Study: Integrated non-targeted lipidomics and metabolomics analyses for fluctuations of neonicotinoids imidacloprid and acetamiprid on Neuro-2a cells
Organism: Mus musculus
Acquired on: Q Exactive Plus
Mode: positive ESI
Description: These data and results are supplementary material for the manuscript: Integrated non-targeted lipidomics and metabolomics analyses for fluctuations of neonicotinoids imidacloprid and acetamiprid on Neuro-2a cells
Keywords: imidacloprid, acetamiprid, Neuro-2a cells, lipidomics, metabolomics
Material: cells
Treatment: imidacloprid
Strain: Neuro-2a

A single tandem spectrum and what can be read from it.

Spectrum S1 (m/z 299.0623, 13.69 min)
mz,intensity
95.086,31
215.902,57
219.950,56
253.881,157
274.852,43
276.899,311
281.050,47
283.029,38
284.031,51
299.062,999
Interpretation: Reads as inorganic or metal-containing ion. This scan alone may not settle the call. Confidence 0.78.
